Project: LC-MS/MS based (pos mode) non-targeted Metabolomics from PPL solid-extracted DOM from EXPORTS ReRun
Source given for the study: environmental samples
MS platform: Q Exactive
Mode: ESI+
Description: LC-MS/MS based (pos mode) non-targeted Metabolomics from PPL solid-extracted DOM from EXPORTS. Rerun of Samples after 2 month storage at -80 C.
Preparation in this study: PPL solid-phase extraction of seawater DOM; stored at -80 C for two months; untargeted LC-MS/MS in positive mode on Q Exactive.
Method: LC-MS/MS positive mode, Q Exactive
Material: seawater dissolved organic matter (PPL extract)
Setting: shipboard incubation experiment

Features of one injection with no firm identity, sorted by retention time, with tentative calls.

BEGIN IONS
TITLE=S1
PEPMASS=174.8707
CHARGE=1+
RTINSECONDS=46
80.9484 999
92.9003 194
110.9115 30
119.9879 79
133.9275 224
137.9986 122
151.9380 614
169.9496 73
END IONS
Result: Likely inorganic or metal-containing ion. (p = 0.80)

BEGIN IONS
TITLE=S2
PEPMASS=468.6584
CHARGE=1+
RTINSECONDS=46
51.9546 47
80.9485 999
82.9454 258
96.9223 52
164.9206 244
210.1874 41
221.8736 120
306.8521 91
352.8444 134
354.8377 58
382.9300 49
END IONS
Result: Likely inorganic or metal-containing ion. (p = 0.80)

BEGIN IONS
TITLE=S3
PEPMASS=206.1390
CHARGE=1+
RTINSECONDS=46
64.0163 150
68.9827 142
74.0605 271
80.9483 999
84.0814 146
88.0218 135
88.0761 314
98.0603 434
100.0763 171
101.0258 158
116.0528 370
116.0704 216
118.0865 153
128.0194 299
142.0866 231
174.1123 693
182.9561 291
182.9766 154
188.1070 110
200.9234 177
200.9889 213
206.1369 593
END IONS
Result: Ion formula C9H20NO4+; adduct and structure open. A better scan would help confirm this.

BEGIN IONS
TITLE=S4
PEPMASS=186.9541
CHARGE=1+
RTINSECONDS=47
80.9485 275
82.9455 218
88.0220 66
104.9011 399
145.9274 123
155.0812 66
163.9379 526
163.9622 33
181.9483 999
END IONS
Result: Likely inorganic or metal-containing ion. (p = 0.80)

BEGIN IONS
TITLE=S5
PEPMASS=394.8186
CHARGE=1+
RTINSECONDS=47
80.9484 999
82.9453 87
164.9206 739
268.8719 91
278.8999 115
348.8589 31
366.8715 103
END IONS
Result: Likely inorganic or metal-containing ion. (p = 0.80)

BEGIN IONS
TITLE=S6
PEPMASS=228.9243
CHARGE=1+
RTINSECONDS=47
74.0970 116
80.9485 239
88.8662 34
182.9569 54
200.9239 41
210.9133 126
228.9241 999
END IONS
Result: Likely inorganic or metal-containing ion. A better scan would help confirm this. (p = 0.78)

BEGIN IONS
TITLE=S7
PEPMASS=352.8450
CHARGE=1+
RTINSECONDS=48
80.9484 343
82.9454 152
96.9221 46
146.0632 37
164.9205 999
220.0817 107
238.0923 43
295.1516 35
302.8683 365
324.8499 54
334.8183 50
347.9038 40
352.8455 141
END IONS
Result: Likely inorganic or metal-containing ion. (p = 0.80)

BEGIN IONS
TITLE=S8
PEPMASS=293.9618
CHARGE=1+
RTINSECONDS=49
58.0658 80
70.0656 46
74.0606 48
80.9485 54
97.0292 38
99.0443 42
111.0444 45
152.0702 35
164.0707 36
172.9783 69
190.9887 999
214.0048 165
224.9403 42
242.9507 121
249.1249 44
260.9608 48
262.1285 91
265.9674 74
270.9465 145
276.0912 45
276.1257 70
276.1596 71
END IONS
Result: Likely inorganic or metal-containing ion. A better scan would help confirm this. (p = 0.78)

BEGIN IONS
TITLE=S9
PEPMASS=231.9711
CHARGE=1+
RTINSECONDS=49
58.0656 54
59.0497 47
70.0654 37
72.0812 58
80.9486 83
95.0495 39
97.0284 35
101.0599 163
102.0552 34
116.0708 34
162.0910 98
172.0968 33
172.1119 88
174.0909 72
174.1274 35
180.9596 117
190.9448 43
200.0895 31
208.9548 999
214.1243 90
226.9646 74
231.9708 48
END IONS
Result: Likely inorganic or metal-containing ion. A better scan would help confirm this. (p = 0.78)

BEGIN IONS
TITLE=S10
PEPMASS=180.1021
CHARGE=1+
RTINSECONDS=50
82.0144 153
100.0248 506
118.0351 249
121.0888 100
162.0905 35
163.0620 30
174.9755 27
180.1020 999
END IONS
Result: Tentative composition C10H14NO2+. May be an in-source fragment.

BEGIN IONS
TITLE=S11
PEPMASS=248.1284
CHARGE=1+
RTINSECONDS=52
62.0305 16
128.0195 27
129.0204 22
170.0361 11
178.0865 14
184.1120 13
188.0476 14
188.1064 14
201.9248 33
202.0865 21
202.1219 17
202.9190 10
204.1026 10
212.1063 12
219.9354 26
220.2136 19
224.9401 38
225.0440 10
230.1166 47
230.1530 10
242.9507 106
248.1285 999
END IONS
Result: Tentative composition C14H18NO3+. Another ion of the same compound would help confirm this.

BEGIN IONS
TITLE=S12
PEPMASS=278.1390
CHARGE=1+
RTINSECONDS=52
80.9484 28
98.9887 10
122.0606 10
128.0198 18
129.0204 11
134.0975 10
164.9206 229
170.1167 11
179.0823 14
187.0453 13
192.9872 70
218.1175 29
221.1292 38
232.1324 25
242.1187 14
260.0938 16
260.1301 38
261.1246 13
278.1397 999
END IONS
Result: Tentative composition C15H20NO4+.

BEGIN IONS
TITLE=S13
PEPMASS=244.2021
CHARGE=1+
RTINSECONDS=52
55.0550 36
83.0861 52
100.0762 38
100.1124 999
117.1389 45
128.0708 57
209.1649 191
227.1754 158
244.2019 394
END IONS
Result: [M+H]+ of C12H25N3O2; best candidate, uncertain: N'-(6-aminohexyl)hexanediamide, NCCCCCCNC(=O)CCCCC(N)=O. (p = 0.52).
Candidates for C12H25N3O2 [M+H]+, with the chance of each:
  0.52 N'-(6-aminohexyl)hexanediamide, NCCCCCCNC(=O)CCCCC(N)=O
  0.48 something else
Fragment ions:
  83.0861 = C6H11+
  100.1124 = C6H14N+
  117.1389 = C6H17N2+
  128.0708 = C6H10NO2+
  209.1649 = C12H21N2O+
  227.1754 = C12H23N2O2+
  244.2019 = C12H26N3O2+ precursor

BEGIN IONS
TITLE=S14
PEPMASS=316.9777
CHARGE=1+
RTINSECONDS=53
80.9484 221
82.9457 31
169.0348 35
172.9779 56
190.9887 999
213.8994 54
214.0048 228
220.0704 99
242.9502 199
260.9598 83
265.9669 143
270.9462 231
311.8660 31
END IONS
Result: Likely inorganic or metal-containing ion. (p = 0.80)

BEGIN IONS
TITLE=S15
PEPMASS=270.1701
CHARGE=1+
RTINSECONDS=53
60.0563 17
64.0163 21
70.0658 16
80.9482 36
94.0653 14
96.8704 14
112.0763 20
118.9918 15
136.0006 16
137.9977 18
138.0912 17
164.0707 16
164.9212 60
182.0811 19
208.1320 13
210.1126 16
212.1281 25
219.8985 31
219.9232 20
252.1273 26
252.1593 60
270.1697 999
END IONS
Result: Tentative composition C14H24NO4+. A better scan would help confirm this.
